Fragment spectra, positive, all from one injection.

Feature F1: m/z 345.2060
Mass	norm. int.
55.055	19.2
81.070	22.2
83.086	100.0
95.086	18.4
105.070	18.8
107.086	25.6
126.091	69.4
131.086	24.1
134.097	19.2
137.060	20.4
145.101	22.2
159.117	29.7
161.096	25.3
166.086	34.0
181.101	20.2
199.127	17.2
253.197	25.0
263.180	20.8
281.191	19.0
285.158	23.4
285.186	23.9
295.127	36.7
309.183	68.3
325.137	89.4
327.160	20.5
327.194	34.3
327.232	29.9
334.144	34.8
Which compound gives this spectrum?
The ion is C21H29O4+. RT = 3.9 min

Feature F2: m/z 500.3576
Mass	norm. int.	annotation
113.096	10.2	C7H13O+
145.101	4.5	C11H13+
157.101	5.1	C12H13+
159.117	4.7	C12H15+
161.133	4.2	C12H17+
253.194	16.6
271.205	5.2	C19H27O+
365.280	7.8
383.294	5.4	C26H39O2+
411.290	76.9	C27H39O3+
429.300	100.0	C27H41O4+
430.305	11.1
447.312	8.4	C27H43O5+
Identity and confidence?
[M+NH4]+ of C27H46O7; a weak lead is CC(CCC(=O)C(O)C(O)CO)C1CCC2C3C(O)CC4CC(O)CCC4(C)C3CC(O)C12C or something close to it. Class: Steroids and steroid derivatives. RT = 4.1 min

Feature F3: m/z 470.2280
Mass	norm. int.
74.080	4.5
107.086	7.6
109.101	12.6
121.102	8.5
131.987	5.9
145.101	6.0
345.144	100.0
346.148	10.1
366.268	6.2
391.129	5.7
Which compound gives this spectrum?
Low-mass fragments fit 145.101 C11H13+, 121.102 C9H13+, 109.101 C8H13+, 107.086 C8H11+. RT = 4.1 min

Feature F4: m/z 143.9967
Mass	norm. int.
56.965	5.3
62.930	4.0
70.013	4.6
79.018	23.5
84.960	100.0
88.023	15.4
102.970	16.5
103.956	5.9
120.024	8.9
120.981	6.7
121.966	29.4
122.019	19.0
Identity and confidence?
Likely inorganic or metal-containing ion. A better scan would help confirm this. RT = 4.1 min

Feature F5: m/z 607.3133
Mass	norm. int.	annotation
65.951	6.5
107.073	6.9
134.887	6.6
140.068	7.8
150.066	7.5	C7H8N3O+
158.997	7.1
180.102	100.0	C10H14NO2+
236.819	6.7
250.735	8.6
297.121	8.9
301.155	11.6	C17H21N2O3+
303.171	32.9	C17H23N2O3+
464.217	15.4	C26H30N3O5+
Identity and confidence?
Tentative composition C33H43N4O7+. RT = 3.9 min

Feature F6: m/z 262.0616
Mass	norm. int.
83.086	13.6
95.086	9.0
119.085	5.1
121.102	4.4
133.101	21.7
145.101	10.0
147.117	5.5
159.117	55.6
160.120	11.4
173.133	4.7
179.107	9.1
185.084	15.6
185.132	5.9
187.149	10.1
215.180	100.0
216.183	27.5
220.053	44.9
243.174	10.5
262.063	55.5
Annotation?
Tentative composition C14H13ClNO2+. A better scan would help confirm this. RT = 3.9 min

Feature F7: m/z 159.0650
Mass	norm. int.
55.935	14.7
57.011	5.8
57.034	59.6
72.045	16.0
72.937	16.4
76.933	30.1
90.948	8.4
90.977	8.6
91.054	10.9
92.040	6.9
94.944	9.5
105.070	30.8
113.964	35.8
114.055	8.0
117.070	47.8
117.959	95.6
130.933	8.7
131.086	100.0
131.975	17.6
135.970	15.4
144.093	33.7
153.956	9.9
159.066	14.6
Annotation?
Tentative composition C7H11O4+. A better scan would help confirm this. RT = 4.0 min

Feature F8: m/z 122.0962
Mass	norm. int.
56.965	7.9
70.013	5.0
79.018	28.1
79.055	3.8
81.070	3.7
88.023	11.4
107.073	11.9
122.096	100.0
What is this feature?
C8H12N+; most likely C8H11N as [M+H]+. No structure assigned. RT = 4.1 min

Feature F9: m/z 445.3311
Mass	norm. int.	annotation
69.070	8.8	C5H9+
81.070	66.9	C6H9+
93.070	10.2	C7H9+
95.085	7.4	C7H11+
99.080	87.1	C6H11O+
107.086	7.3	C8H11+
109.101	65.6	C8H13+
119.086	7.4	C9H11+
121.065	6.7	C8H9O+
121.101	13.3	C9H13+
128.877	6.7
133.101	7.9	C10H13+
145.101	6.8	C11H13+
163.147	8.5	C12H19+
175.112	7.7	C12H15O+
201.126	8.7	C14H17O+
203.143	8.3	C14H19O+
215.143	10.3	C15H19O+
245.152	8.7
247.171	7.3
301.217	10.1	C20H29O2+
309.984	7.3
329.247	100.0	C22H33O2+
353.248	10.3
391.260	6.9
409.265	7.7
409.311	26.1	C28H41O2+
427.325	81.2
Best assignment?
C28H45O4+; most likely C28H44O4 as [M+H]+. No structure assigned. Class: Steroids and steroid derivatives. RT = 3.9 min

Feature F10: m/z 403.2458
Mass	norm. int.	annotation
59.956	3.0
67.993	3.3
74.040	2.9
95.086	5.3	C7H11+
107.086	5.0	C8H11+
121.101	3.3	C9H13+
151.111	4.8	C10H15O+
313.710	3.2
339.377	3.8
367.225	4.5
384.793	3.8
385.237	17.7	C24H33O4+
403.246	100.0	C24H35O5+ precursor
Best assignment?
C24H35O5+; most likely C24H34O5 as [M+H]+. No structure assigned. A better scan would help confirm this. RT = 4.0 min.
Structure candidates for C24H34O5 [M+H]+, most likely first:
Dehydrocholic acid, CC(CCC(=O)O)C1CCC2C3C(=O)CC4CC(=O)CCC4(C)C3CC(=O)C12C 13%
CC(CCC(=O)O)C1CCC2C3CC(=O)C4CC(=O)CCC4(C)C3CC(=O)C12C 5%
CC(CCC(=O)O)C1CCC2C3CCC4=C(O)C(=O)CCC4(C)C3CC(=O)C12C 4%
none of these 78%

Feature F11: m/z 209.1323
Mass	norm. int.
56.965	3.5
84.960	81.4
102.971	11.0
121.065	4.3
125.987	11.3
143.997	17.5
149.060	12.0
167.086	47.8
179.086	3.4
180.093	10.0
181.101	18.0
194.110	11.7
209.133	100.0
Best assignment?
Tentative composition C16H17+. RT = 4.1 min

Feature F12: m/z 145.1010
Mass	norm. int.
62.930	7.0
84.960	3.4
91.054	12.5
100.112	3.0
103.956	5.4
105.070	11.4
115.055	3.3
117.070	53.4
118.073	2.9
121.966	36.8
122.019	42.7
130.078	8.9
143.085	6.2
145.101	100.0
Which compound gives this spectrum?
The ion is C11H13+. May be an in-source fragment. RT = 4.0 min

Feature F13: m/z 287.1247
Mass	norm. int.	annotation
65.015	1.6
81.070	2.0	C6H9+
83.086	1.9	C6H11+
93.070	1.8	C7H9+
95.086	8.1	C7H11+
105.070	1.7	C8H9+
107.086	2.4	C8H11+
109.101	10.8	C8H13+
119.086	6.1	C9H11+
131.085	1.6	C10H11+
133.101	2.7	C10H13+
143.086	1.6	C11H11+
145.102	2.8	C11H13+
147.117	2.3	C11H15+
159.117	7.2	C12H15+
162.091	11.6
171.116	1.6
173.133	2.2	C13H17+
173.983	1.6
175.111	1.9	C12H15O+
185.098	2.3
185.133	6.1	C14H17+
193.122	2.1	C12H17O2+
199.148	2.8
217.123	2.3	C14H17O2+
241.196	10.7
269.189	2.9
287.125	100.0	C15H20NaO4+ precursor
Annotation?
C15H20NaO4+; most likely C15H20O4 as [M+Na]+. No structure assigned. RT = 4.0 min

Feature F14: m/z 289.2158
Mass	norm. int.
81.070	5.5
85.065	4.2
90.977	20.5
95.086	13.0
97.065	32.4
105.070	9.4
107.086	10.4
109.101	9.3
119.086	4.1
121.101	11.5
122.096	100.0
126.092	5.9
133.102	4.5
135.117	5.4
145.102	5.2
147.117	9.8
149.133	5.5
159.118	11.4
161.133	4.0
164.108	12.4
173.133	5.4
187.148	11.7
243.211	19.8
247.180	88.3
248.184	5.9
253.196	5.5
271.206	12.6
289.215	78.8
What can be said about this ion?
C19H29O2+; most likely C19H28O2 as [M+H]+. No structure assigned. Much of the strong signal is not assigned to this ion. RT = 4.1 min

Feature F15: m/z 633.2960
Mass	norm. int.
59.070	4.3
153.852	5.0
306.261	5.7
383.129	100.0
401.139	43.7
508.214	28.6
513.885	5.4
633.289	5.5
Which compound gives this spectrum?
Ranked ion formulas (unconfirmed): C39H41N2O6+ (score 0.09, explains 71%). RT = 3.9 min

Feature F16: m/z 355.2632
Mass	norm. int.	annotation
79.054	4.3	C6H7+
81.070	8.2	C6H9+
91.054	3.7	C7H7+
93.070	8.0	C7H9+
95.085	15.0	C7H11+
101.060	6.0	C5H9O2+
105.070	9.0	C8H9+
107.086	14.5	C8H11+
109.101	7.2	C8H13+
119.085	6.4	C9H11+
133.102	4.8	C10H13+
145.102	6.0	C11H13+
147.116	6.1	C11H15+
157.101	4.3	C12H13+
159.116	7.1	C12H15+
161.133	14.7	C12H17+
173.134	4.4
175.149	4.2	C13H19+
199.148	17.1	C15H19+
213.164	6.8	C16H21+
215.179	4.0	C16H23+
247.133	18.1
312.742	3.9
337.252	4.6	C24H33O+
355.264	100.0	C24H35O2+ precursor
What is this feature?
The ion is C24H35O2+. Class: Steroids and steroid derivatives. RT = 3.8 min.
Structure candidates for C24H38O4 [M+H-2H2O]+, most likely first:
Apocholic acid, CC(CCC(=O)O)C1CCC2=C3CCC4CC(O)CCC4(C)C3CC(O)C21C 7%
3a,7k-chenodeoxy-cholic-acid, CC(CCC(=O)O)C1CCC2C3C(=O)CC4CC(O)CCC4(C)C3CCC12C 4%
none of these 89%

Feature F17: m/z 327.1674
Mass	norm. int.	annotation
147.066	3.3
202.084	59.2	C10H13NNaO2+
203.087	2.7
327.168	100.0	C17H24N2NaO3+ precursor
What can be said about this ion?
Tentative composition C17H24N2NaO3+. RT = 3.9 min

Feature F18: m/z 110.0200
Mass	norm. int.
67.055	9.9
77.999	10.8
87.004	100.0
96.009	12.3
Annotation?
Reads as magnesium adduct ion (MgC2H4N3O+). A better scan would help confirm this. RT = 3.9 min

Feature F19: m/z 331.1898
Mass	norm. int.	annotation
55.055	4.3	C4H7+
105.071	5.8	C8H9+
107.086	7.0	C8H11+
109.101	6.5	C8H13+
133.101	7.3	C10H13+
135.081	6.4	C9H11O+
147.080	18.4	C10H11O+
147.117	7.2	C11H15+
159.117	6.9	C12H15+
163.112	4.9	C11H15O+
175.113	4.9	C12H15O+
211.112	8.5	C15H15O+
223.148	8.6	C17H19+
239.180	6.7	C18H23+
249.163	8.0	C19H21+
267.175	51.9	C19H23O+
268.180	6.8
285.187	45.1
295.169	5.3	C20H23O2+
313.179	10.6	C20H25O3+
331.191	100.0	C20H27O4+ precursor
Identity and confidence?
C20H27O4+; most likely C20H26O4 as [M+H]+. No structure assigned. RT = 3.8 min

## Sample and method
Sample origin: Rattus norvegicus
Acquired on: Q Exactive
Preparation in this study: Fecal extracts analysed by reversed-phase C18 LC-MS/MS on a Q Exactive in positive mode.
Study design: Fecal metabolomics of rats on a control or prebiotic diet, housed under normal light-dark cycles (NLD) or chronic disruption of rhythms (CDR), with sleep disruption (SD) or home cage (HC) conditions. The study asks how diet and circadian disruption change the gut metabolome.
Setting: chronic disruption of rhythms
Treatment: prebiotic diet
Material: feces
Dataset: ONR Primary - Rat - fecal
